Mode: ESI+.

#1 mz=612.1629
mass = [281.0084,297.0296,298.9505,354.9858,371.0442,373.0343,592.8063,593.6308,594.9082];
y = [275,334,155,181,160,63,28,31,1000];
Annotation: Reads as siloxane background ion. This scan alone may not settle the call. It comes off at 14.2 min.

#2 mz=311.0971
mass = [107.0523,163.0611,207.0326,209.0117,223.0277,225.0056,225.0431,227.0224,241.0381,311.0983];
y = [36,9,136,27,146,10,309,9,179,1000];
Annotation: Reads as siloxane background ion. It comes off at 14.3 min.

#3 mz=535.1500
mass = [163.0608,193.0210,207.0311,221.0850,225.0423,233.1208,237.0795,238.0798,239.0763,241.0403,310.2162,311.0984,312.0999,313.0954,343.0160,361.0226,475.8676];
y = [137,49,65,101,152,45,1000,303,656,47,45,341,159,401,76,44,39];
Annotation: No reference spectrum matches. Candidate ion formulas, none certain: C26H28N2NaO7S+ (score 0.13, explains 97%). It comes off at 14.4 min.

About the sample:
Sample origin: Homo sapiens
Instrument: LTQ Velos ETD
Study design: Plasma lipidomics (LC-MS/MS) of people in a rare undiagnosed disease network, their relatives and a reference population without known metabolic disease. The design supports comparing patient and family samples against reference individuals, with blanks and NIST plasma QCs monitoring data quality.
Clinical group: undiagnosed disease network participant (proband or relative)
Method: LC-MS/MS lipidomics positive mode
Material: blood plasma
Data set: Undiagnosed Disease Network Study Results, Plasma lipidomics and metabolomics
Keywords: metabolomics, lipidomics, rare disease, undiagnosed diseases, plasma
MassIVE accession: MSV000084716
